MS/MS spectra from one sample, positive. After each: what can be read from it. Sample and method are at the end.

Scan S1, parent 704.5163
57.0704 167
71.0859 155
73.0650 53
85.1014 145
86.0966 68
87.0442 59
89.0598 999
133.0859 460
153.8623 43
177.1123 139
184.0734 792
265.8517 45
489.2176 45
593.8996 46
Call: By mass alone: 133.0859 C6H13O3+, 89.0598 C4H9O2+, 87.0442 C4H7O2+, 86.0966 C5H12N+, 85.1014 C6H13+, 73.0650 C4H9O+, 71.0859 C5H11+, 57.0704 C4H9+. Often a marker: 133.0859 (polyethylene glycol unit), 89.0598 (polyethylene glycol unit); isomers are possible. RT = 307 s

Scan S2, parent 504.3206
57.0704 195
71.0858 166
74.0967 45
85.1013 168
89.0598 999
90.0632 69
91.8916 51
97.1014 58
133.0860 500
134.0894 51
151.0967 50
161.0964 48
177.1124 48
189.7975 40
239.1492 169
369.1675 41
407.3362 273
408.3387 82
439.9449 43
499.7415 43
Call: Likely C12-alkyl-5-ethoxy-sulfate, CCCCCCCCCCCCOCCOCCOCCOCCOCCOS(=O)(=O)O or a close isomer (C22H46O9S, [M+NH4]+). Likely class: Organic sulfuric acids and derivatives. RT = 328 s.
Structure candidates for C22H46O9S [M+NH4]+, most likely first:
C12-alkyl-5-ethoxy-sulfate, CCCCCCCCCCCCOCCOCCOCCOCCOCCOS(=O)(=O)O 0.70
something else 0.30
Peak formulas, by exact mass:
m/z 407.3362 C22H47O6+
m/z 239.1492 C10H23O6+
m/z 177.1124 C8H17O4+
m/z 161.0964 C11H13O+
m/z 151.0967 C6H15O4+
m/z 133.0860 C6H13O3+
m/z 97.1014 C7H13+
m/z 89.0598 C4H9O2+
m/z 85.1013 C6H13+
m/z 71.0858 C5H11+
m/z 57.0704 C4H9+

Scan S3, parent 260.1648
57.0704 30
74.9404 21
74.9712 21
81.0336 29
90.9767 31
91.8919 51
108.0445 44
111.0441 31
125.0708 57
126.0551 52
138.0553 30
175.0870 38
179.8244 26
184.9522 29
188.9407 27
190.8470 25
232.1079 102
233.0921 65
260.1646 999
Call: By mass alone: 138.0553 C7H8NO2+, 126.0551 C6H8NO2+, 111.0441 C6H7O2+, 108.0445 C6H6NO+, 81.0336 C5H5O+, 57.0704 C4H9+. RT = 329 s

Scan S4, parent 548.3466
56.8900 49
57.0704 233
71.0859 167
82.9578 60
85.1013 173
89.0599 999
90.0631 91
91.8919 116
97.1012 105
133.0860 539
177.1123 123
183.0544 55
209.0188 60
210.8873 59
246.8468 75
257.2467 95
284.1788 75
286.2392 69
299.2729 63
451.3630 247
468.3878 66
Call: [M+NH4]+ of C24H50O10S; a weak lead is CCCCCCCCCCCCOCCOCCOCCOCCOCCOCCOS(=O)(=O)O or something close to it. Likely class: Organic sulfuric acids and derivatives. RT = 330 s.
Structure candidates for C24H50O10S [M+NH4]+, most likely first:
CCCCCCCCCCCCOCCOCCOCCOCCOCCOCCOS(=O)(=O)O 0.55
something else 0.45
Peak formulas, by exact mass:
m/z 451.3630 C24H51O7+
m/z 299.2729 C22H35+
m/z 257.2467 C16H33O2+
m/z 177.1123 C8H17O4+
m/z 133.0860 C6H13O3+
m/z 97.1012 C7H13+
m/z 89.0599 C4H9O2+
m/z 85.1013 C6H13+
m/z 71.0859 C5H11+
m/z 57.0704 C4H9+

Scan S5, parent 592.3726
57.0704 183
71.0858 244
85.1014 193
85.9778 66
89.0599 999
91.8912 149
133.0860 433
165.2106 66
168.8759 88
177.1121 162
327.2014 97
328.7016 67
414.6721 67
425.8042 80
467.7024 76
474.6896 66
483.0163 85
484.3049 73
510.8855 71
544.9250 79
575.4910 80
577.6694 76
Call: [M+NH4]+ of C26H54O11S; a weak lead is CCCCCCCCCCCCOCCOCCOCCOCCOCCOCCOCCOS(=O)(=O)O or something close to it. Likely class: Organic sulfuric acids and derivatives. RT = 330 s.
Structure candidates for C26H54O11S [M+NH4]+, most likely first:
CCCCCCCCCCCCOCCOCCOCCOCCOCCOCCOCCOS(=O)(=O)O 0.57
something else 0.43
Peak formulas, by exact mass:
m/z 327.2014 C14H31O8+
m/z 177.1121 C8H17O4+
m/z 133.0860 C6H13O3+
m/z 89.0599 C4H9O2+
m/z 85.1014 C6H13+
m/z 71.0858 C5H11+
m/z 57.0704 C4H9+

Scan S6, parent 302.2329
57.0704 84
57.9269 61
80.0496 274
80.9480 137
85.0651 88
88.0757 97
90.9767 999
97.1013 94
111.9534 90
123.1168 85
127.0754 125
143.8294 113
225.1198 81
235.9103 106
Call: Ion formula probably C16H32NO4+. A better scan would help confirm this. Some main peaks are unassigned, so the spectrum may be mixed. RT = 333 s

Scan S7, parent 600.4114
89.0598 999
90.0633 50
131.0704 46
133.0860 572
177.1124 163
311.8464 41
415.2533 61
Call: Candidate ion formulas, none certain: C32H58NO9+, score 0.67. By mass alone: 133.0860 C6H13O3+, 89.0598 C4H9O2+. Often a marker: 133.0860 (polyethylene glycol unit), 89.0598 (polyethylene glycol unit); isomers are possible. RT = 342 s

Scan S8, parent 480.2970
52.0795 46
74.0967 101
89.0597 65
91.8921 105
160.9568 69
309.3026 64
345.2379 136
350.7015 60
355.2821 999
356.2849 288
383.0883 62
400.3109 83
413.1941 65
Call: By mass alone: 89.0597 C4H9O2+, 74.0967 C4H12N+. RT = 344 s

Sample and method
Source: Homo sapiens
Acquired on: Q Exactive
This injection: material: human milk
